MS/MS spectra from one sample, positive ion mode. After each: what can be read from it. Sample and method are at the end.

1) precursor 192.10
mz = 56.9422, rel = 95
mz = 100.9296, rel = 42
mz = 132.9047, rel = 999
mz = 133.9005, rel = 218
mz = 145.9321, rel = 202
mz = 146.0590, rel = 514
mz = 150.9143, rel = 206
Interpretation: Likely inorganic or metal-containing ion. A better scan would help confirm this. tR 4.3 min.

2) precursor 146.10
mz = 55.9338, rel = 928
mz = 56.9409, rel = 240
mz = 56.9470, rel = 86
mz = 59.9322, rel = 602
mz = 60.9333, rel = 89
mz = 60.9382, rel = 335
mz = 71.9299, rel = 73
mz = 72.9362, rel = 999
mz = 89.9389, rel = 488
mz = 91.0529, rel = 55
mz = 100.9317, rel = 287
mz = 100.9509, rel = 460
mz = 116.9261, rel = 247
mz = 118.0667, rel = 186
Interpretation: Likely inorganic or metal-containing ion. tR 4.3 min.

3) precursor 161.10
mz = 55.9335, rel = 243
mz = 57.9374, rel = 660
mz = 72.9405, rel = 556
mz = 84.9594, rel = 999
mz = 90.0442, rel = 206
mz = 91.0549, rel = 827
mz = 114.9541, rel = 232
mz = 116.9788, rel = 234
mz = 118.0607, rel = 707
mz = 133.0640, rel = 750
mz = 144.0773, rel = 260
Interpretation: Likely inorganic or metal-containing ion. A better scan would help confirm this. tR 4.3 min.

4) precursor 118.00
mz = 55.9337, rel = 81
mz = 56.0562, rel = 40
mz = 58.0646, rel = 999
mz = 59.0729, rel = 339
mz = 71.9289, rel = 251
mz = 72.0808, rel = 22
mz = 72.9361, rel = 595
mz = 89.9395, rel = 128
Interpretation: Likely inorganic or metal-containing ion. tR 4.3 min.

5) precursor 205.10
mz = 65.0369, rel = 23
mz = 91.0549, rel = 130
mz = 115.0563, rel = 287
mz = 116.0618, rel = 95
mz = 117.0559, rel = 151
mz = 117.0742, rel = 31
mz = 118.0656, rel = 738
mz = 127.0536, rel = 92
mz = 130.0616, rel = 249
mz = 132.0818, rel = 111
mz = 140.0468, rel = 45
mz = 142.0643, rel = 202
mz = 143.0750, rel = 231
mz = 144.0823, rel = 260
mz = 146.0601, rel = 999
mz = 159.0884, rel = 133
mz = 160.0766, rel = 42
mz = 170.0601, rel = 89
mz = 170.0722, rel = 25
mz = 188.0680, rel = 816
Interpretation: Likely inorganic or metal-containing ion. A better scan would help confirm this. tR 4.3 min.

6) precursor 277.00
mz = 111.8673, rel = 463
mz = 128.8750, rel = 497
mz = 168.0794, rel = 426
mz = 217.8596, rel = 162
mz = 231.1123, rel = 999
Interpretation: Likely inorganic or metal-containing ion. A better scan would help confirm this. The spectrum may be mixed. tR 4.3 min.

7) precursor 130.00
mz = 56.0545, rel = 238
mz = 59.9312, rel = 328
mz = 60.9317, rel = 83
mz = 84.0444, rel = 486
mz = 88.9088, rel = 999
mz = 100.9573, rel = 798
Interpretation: Likely inorganic or metal-containing ion. A better scan would help confirm this. tR 4.3 min.

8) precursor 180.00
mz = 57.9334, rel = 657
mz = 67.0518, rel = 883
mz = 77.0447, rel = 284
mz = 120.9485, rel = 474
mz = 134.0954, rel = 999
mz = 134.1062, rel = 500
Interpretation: Likely inorganic or metal-containing ion. A better scan would help confirm this. tR 4.3 min.

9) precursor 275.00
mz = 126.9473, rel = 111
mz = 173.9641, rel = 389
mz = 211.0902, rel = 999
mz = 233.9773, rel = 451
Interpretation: Likely inorganic or metal-containing ion. A better scan would help confirm this. tR 4.3 min.

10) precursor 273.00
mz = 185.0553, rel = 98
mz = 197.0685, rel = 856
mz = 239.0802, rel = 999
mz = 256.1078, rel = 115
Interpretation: Likely inorganic or metal-containing ion. A better scan would help confirm this. tR 4.3 min.

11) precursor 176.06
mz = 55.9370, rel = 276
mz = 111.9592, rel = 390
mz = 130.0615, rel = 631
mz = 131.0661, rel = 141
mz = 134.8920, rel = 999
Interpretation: Likely inorganic or metal-containing ion. A better scan would help confirm this. tR 4.3 min.

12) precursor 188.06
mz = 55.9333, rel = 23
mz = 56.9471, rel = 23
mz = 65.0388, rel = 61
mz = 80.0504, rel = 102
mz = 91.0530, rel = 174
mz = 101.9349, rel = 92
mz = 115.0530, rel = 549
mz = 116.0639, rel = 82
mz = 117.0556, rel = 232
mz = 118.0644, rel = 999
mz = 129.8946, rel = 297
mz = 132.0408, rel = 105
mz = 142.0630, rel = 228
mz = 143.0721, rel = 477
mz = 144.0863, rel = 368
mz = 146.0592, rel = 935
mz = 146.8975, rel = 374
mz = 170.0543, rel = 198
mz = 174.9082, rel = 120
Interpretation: Likely inorganic or metal-containing ion. A better scan would help confirm this. tR 4.3 min.

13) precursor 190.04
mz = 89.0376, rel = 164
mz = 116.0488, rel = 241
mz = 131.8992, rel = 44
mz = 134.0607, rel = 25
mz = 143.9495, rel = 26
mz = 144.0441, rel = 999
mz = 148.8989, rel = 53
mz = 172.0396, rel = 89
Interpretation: Likely inorganic or metal-containing ion. A better scan would help confirm this. tR 4.3 min.

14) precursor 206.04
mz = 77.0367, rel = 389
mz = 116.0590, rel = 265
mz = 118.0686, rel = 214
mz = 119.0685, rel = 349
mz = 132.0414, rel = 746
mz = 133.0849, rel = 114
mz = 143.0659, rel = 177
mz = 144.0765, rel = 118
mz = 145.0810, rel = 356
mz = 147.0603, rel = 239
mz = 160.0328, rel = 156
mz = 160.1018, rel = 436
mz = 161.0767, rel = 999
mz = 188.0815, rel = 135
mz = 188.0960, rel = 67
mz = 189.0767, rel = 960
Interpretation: Likely siloxane background ion. A better scan would help confirm this. tR 4.3 min.

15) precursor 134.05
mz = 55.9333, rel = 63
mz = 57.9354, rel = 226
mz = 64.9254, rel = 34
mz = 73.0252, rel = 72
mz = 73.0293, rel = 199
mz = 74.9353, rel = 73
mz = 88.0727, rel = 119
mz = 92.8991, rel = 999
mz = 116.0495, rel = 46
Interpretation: Likely inorganic or metal-containing ion. A better scan would help confirm this. tR 4.3 min.

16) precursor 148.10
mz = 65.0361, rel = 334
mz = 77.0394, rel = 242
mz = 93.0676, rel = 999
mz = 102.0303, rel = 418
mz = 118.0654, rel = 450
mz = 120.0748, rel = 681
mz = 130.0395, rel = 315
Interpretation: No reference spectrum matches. No formula scored well. Low-mass fragments fit 118.0654 C8H8N+. The spectrum may be mixed. tR 4.3 min.

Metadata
Source: Mus musculus
Acquired on: ABI Sciex 5600 TripleTOF
Sample: material: serum; treatment: none (chow diet); genotype: Ahr knockout (Ahr-/-); chromatography: Reversed phase; ACQUITY UPLC BEH C18 (100 x 2.1mm,1.7um)
Title: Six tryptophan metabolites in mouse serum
